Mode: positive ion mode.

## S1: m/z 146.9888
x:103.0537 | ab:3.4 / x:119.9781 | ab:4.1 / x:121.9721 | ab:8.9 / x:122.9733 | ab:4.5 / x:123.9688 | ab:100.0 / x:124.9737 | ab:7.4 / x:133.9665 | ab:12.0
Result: Reads as inorganic or metal-containing ion. (p = 0.80). RT = 10.0 min

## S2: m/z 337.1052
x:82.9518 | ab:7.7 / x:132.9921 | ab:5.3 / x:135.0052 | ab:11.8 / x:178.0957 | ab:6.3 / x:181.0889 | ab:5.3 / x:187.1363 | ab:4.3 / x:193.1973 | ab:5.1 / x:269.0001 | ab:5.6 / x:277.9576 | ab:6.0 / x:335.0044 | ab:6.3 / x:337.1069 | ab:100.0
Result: Tentative composition C18H18NaO5+. A better scan would help confirm this. RT = 10.0 min

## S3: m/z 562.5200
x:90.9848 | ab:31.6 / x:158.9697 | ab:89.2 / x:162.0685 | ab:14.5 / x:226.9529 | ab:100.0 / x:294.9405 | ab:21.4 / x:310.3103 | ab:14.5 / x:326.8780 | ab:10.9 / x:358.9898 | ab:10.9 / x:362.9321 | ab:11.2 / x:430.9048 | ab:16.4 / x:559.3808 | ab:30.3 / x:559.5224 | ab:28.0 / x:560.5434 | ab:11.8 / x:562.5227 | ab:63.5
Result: Tentative composition C36H68NO3+. A better scan would help confirm this. Much of the strong signal is not assigned to this ion. RT = 10.0 min

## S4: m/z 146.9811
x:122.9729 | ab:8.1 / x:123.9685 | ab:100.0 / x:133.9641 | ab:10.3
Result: Reads as inorganic or metal-containing ion. (p = 0.80). RT = 10.0 min

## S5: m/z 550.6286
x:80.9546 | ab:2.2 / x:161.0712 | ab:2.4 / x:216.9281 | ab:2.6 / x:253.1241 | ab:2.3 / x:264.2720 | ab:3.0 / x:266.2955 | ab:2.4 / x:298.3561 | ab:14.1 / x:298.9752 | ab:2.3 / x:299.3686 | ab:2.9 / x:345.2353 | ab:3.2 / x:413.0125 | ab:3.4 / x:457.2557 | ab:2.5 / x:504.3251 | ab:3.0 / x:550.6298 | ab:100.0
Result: Tentative composition C38H80N+. RT = 10.0 min

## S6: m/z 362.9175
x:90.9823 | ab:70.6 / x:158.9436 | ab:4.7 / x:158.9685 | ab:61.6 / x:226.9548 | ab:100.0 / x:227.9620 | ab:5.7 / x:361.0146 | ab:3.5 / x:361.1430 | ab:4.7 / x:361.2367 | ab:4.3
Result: Reads as inorganic or metal-containing ion. (p = 0.80). RT = 10.1 min

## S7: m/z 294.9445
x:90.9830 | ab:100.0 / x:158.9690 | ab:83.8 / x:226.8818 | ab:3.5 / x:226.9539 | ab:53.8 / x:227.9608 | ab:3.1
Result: Reads as inorganic or metal-containing ion. (p = 0.80). RT = 10.1 min

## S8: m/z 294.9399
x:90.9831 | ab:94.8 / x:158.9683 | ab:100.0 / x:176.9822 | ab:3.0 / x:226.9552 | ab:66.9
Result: Reads as inorganic or metal-containing ion. (p = 0.80). RT = 10.2 min

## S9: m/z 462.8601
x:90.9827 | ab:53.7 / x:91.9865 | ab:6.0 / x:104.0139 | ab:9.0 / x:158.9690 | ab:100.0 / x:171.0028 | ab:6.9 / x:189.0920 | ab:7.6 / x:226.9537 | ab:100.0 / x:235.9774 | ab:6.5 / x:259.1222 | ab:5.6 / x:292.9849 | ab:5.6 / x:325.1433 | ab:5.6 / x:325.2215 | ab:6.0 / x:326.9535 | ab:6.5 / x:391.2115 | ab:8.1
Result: Reads as inorganic or metal-containing ion. A better scan would help confirm this. (p = 0.59). RT = 10.2 min

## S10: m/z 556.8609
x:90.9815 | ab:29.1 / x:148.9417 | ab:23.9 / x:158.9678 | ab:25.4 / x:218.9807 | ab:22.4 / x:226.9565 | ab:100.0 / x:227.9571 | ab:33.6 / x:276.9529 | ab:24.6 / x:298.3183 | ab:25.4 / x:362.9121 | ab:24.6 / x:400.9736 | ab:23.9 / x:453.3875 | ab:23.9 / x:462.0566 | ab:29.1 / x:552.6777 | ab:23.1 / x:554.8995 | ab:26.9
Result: Formula candidates: C10H13BrCl2KN2O13+ (58% of fragment height). The first would be C10H13BrCl2N2O13 as [M+K]+. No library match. RT = 10.2 min

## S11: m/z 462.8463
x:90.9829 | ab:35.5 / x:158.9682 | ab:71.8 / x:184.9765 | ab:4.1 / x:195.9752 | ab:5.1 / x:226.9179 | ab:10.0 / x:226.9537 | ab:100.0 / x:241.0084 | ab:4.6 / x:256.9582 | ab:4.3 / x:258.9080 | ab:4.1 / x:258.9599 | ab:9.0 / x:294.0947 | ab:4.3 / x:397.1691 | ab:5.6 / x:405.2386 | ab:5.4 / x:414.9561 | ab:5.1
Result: Reads as inorganic or metal-containing ion. (p = 0.80). RT = 10.3 min

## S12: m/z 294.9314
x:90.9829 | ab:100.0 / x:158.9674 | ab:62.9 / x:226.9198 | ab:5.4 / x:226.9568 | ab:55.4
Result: Formula candidates: C6H8BrN4OS2+ (72% of fragment height). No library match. RT = 10.3 min

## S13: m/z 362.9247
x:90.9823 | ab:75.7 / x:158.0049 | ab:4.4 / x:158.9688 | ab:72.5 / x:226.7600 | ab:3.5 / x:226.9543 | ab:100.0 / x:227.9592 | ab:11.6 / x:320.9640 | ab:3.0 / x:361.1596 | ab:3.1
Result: Reads as inorganic or metal-containing ion. (p = 0.80). RT = 10.3 min

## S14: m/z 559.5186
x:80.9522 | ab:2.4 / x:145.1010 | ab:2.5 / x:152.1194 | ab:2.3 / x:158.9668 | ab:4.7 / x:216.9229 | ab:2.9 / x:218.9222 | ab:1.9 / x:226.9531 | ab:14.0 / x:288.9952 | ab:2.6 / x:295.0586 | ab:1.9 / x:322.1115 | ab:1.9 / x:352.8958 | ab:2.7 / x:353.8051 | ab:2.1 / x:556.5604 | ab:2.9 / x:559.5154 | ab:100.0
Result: Tentative composition C34H68N2NaO2+. This ion alone may not settle the call. RT = 10.3 min

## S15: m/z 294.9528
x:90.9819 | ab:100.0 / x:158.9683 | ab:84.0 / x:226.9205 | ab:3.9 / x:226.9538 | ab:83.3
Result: Reads as inorganic or metal-containing ion. (p = 0.80). RT = 10.3 min

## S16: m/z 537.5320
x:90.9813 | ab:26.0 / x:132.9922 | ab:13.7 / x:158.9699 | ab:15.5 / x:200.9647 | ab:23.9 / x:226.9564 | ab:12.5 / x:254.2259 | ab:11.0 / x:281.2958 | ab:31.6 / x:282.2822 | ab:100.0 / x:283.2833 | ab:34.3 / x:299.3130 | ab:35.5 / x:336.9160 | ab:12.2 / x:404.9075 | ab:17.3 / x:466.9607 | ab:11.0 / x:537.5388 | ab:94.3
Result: Tentative composition C34H69N2O2+. A better scan would help confirm this. Much of the strong signal is not assigned to this ion. RT = 10.4 min

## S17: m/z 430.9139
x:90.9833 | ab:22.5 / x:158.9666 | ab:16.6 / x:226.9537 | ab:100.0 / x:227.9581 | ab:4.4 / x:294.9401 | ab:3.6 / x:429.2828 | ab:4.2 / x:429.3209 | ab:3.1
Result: Reads as inorganic or metal-containing ion. (p = 0.80). RT = 10.4 min

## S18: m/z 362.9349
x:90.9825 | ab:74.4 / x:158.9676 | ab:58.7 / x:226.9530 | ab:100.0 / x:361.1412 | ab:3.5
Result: Reads as inorganic or metal-containing ion. (p = 0.80). RT = 10.5 min

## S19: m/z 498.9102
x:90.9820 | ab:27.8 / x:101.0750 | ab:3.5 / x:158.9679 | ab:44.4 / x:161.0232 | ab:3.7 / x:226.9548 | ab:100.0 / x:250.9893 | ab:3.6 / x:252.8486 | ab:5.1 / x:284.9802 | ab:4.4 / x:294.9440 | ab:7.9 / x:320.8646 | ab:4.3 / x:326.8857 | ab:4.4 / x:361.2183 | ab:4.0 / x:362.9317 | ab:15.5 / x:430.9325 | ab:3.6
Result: Reads as inorganic or metal-containing ion. (p = 0.80). RT = 10.5 min

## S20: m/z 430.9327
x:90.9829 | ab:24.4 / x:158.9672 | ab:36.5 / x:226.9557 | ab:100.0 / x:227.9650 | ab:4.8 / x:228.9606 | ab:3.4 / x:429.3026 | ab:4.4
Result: Reads as inorganic or metal-containing ion. (p = 0.80). RT = 10.5 min

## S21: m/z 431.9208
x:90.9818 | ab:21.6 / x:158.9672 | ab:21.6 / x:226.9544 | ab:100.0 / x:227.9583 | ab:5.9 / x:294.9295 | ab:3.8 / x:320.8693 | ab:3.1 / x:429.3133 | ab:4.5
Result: Reads as inorganic or metal-containing ion. (p = 0.80). RT = 10.5 min

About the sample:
Sample origin: Homo sapiens
Mass spectrometer: impact
This injection: method: C18 reverse phase, ESI positive, Maxis Impact HD; clinical group: healthy; time: day 2; extract: ethanol-water (9:1); material: feces
Dataset: Malawi Legume Study
Repository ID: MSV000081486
